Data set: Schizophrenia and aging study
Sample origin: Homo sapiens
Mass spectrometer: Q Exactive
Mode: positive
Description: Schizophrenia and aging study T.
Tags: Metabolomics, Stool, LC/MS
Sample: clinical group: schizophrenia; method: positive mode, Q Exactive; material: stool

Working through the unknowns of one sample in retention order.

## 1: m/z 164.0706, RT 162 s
s, over 50%: 136.076 [C8H10NO+ loss of CO]
m, 10 to 50%: 57.070, 89.060, 120.081 [C8H10N+ loss of CO2], 139.982, 164.070 [precursor]
w, up to 10%: 55.055 [C4H7+ loss of C5H3NO2], 59.050, 80.945, 87.092, 100.024, 123.081, 137.080, 140.071, 141.979, 142.978
Interpretation: [M+H-H2O]+ of C9H11NO3; a weak lead is Tyrosine, NC(Cc1ccc(O)cc1)C(=O)O or something close to it. Estimated probability 0.55.

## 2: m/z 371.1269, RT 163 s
s, over 50%: 371.127 [precursor]
m, 10 to 50%: 112.076 [C6H10NO+], 243.032 [C13H8ClN2O+ loss of C6H12N2O]
w, up to 10%: 70.065 [C4H8N+], 86.060 [C4H8NO+], 87.092 [C4H11N2+], 111.092 [C6H11N2+], 113.079, 207.055 [C13H7N2O+ loss of C6H13ClN2O], 208.063 [C10H11ClN3+ loss of C9H9NO2], 209.067, 244.016 [C13H7ClNO2+ loss of C6H13N3], 244.035, 245.029, 260.058 [C13H11ClN3O+ loss of C6H9NO], 269.047 [C15H10ClN2O+ loss of C4H10N2O], 285.042 [C15H10ClN2O2+ loss of C4H10N2], 286.074 [C15H13ClN3O+ loss of C4H7NO], 287.077, 288.071, 329.116 [C17H18ClN4O+ loss of C2H2O], 330.119, 331.113, 353.116 [C19H18ClN4O+ loss of H2O]
Interpretation: Tentative composition C19H20ClN4O2+. This ion alone may not settle the call. Estimated probability 0.54.

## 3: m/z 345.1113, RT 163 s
s, over 50%: 86.060 [C4H8NO+]
m, 10 to 50%: 260.058 [C10H14NO5S+ loss of C4H7NO], 327.100 [C14H19N2O5S+ loss of H2O], 345.111 [precursor]
w, up to 10%: 87.063, 243.032 [C10H11O5S+ loss of C4H10N2O], 261.062, 262.055, 286.074
Interpretation: C14H21N2O6S+; most likely C14H20N2O6S as [M+H]+. No structure assigned. This scan alone may not settle the call. Estimated probability 0.73.

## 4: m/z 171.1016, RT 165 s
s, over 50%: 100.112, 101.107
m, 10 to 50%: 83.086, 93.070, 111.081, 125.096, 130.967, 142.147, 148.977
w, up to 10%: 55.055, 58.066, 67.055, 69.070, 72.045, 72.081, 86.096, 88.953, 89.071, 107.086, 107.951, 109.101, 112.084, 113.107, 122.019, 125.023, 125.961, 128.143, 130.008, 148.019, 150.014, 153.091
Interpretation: C9H15O3+; most likely C9H14O3 as [M+H]+. No structure assigned. Some main peaks are unassigned, so the spectrum may be mixed.

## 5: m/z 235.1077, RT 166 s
s, over 50%: 217.097 [C12H13N2O2+ loss of H2O], 235.108 [precursor]
m, 10 to 50%: 99.092 [C5H11N2+ loss of C7H4O3], 113.060 [C6H9O2+ loss of C6H6N2O], 147.092 [C9H11N2+ loss of C3H4O3], 189.103 [C11H13N2O+ loss of CH2O2], 191.082 [C10H11N2O2+ loss of C2H4O], 218.101
w, up to 10%: 72.081 [C4H10N+ loss of C8H5NO3], 86.097, 90.977, 97.065, 107.073, 111.044 [C6H7O2+ loss of C6H8N2O], 124.076 [C7H10NO+ loss of C5H5NO2], 126.128, 155.070 [C8H11O3+ loss of C4H4N2], 161.107 [C10H13N2+ loss of C2H2O3], 173.071, 173.081, 175.076 [C11H11O2+ loss of CH4N2O], 179.050, 189.139, 192.085, 217.107, 218.118, 224.040
Interpretation: [M+H]+ of C12H14N2O3; best candidate, uncertain: 4-(2-hydroxyethyl)-6,7-dimethyl-1H-quinoxaline-2,3-dione, Cc1cc2[nH]c(=O)c(=O)n(CCO)c2cc1C. Estimated probability 0.52.
Possible structures for C12H14N2O3 [M+H]+ (probability): 4-(2-hydroxyethyl)-6,7-dimethyl-1H-quinoxaline-2,3-dione, Cc1cc2[nH]c(=O)c(=O)n(CCO)c2cc1C, p=52%; something else, p=48%

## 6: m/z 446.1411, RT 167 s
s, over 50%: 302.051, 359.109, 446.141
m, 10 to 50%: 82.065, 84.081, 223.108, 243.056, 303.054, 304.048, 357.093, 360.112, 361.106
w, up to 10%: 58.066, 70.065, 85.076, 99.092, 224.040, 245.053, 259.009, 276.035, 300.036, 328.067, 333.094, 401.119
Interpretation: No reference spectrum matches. Formula: undetermined. Fragments with one fitting formula: 84.081 C5H10N+, 82.065 C5H8N+, 70.065 C4H8N+. Often a marker: 84.081 (lysine or pipecolate immonium); isomers are possible.

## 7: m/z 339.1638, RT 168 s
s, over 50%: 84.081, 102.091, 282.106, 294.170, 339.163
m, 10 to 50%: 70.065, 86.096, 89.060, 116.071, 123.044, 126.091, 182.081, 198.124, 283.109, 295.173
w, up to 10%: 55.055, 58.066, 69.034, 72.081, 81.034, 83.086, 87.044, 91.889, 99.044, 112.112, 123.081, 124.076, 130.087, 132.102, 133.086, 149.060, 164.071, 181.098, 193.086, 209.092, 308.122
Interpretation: Tentative composition C19H23N4S+.

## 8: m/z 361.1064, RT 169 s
s, over 50%: 102.055 [C4H8NO2+], 361.106 [precursor]
m, 10 to 50%: 260.058 [C10H14NO5S+ loss of C4H7NO2]
w, up to 10%: 103.058, 149.060, 150.058 [C5H12NO2S+], 262.056, 313.070, 325.085 [C14H17N2O5S+ loss of 2 H2O], 343.096 [C14H19N2O6S+ loss of H2O]
Interpretation: Tentative composition C14H21N2O7S+. Estimated probability 0.59.

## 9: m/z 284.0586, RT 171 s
s, over 50%: 284.058 [precursor]
w, up to 10%: 70.065, 115.075, 119.049 [C8H7O+ loss of C7H4ClN3], 126.055, 126.128, 168.102, 248.082 [C15H10N3O+ loss of HCl], 249.090 [C15H11N3O+•], 256.039 [C14H9ClN2O+•], 257.047 [C14H10ClN2O+ loss of HCN], 268.039 [C15H9ClN2O+•]
Interpretation: Tentative composition C15H11ClN3O+. Estimated probability 0.68.
Possible structures for C15H10ClN3O [M+H]+ (probability): N#CCc1cccc(Cl)c1-c1ccc2[nH]c(=O)[nH]c2c1, p=42%; something else, p=58%

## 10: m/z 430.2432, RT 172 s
s, over 50%: 216.123 [C10H18NO4+]
m, 10 to 50%: 102.091 [C5H12NO+], 115.039 [C5H7O3+ from *C(=O)CCC(=O)OC], 123.117 [C9H15+], 159.065 [C7H11O4+ from *CCOC(=O)CCC(=O)OC], 217.126, 430.243 [precursor]
w, up to 10%: 70.065 [C4H8N+], 81.070 [C6H9+], 84.081 [C5H10N+ tetrahydropyridinium (piperidine type)], 86.096 [C5H12N+], 89.060 [C4H9O2+ from *CCC(=O)OC], 99.044 [C5H7O2+], 116.071 [C5H10NO2+], 118.086 [C5H12NO2+], 124.120, 137.060, 176.092 [C7H14NO4+], 202.108, 213.123, 242.138 [C12H20NO4+ loss of C9H16O4]
Interpretation: Likely COC(=O)CCC(=O)OCCN1C(C)(C)CC(OC(=O)CCC(=O)OC)CC1(C)C (C21H35NO8, [M+H]+). Likely class: Carboxylic acids and derivatives. Estimated probability 0.76.
Possible structures for C21H35NO8 [M+H]+ (probability): COC(=O)CCC(=O)OCCN1C(C)(C)CC(OC(=O)CCC(=O)OC)CC1(C)C, p=76%; something else, p=24%

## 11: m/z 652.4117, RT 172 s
s, over 50%: 89.060 [C4H9O2+ from *CCOCCO], 133.086 [C6H13O3+ from *CCOCCOCCO]
m, 10 to 50%: 87.044 [C4H7O2+], 177.112 [C8H17O4+ from *CCOCCOCCOCCO]
w, up to 10%: 50.039, 63.004, 66.895, 121.007, 171.949, 297.344, 307.682, 586.249
Interpretation: Likely HO-PEG14-OH, OCCOCCOCCOCCOCCOCCOCCOCCOCCOCCOCCOCCOCCOCCO (C28H58O15, [M+NH4]+). Likely class: Organooxygen compounds. Estimated probability 0.84.
Possible structures for C28H58O15 [M+NH4]+ (probability): HO-PEG14-OH, OCCOCCOCCOCCOCCOCCOCCOCCOCCOCCOCCOCCOCCOCCO, p=84%; something else, p=16%

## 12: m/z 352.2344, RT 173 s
s, over 50%: 100.076 [C5H10NO+], 123.044 [C7H7O2+]
m, 10 to 50%: 164.071 [C9H10NO2+ loss of C8H20N4O], 191.071 [C11H11O3+ loss of C6H19N5], 308.149
w, up to 10%: 97.065 [C6H9O+], 101.060, 113.060 [C6H9O2+], 118.086 [C5H12NO2+], 124.048, 138.091 [C8H12NO+], 149.060 [C9H9O2+], 152.071 [C8H10NO2+], 163.075, 181.097 [C9H13N2O2+ loss of C8H17N3O], 182.082 [C9H12NO3+ loss of C8H18N4], 192.074, 307.166
Interpretation: Tentative composition C17H30N5O3+. The call may need more than this one scan. Estimated probability 0.56.

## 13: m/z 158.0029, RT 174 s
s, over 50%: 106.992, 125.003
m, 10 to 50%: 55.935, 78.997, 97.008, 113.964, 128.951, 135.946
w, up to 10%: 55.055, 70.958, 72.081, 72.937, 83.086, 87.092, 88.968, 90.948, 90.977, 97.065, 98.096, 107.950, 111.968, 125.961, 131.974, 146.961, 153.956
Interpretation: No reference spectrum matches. Formula: undetermined.

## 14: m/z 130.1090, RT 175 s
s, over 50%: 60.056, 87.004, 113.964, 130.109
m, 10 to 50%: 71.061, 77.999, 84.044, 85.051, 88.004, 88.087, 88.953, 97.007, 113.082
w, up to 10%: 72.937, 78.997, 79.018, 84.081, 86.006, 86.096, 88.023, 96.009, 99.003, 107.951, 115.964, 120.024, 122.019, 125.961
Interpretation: C4H12N5+; most likely C4H11N5 as [M+H]+. No structure assigned.

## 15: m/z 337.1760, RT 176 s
s, over 50%: 164.071 [C9H10NO2+ loss of C8H15NO3], 182.081 [C9H12NO3+ loss of C8H13NO2]
m, 10 to 50%: 136.076 [C8H10NO+], 137.060 [C8H9O2+]
w, up to 10%: 86.096 [C5H12N+], 124.076 [C7H10NO+], 126.092, 138.063, 148.076 [C9H10NO+ loss of C8H15NO4], 165.074, 166.086 [C9H12NO2+ loss of C8H13NO3], 183.085, 194.082, 294.169 [C16H24NO4+ loss of HNCO]
Interpretation: C17H25N2O5+; most likely C17H24N2O5 as [M+H]+. No structure assigned. This scan alone may not settle the call. Estimated probability 0.74.

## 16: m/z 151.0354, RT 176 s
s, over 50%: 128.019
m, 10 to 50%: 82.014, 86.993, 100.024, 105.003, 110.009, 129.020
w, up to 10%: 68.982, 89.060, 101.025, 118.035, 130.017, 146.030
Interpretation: Probably not a sample metabolite as such: magnesium adduct ion, MgC5H7N2O2+. Estimated probability 0.79.
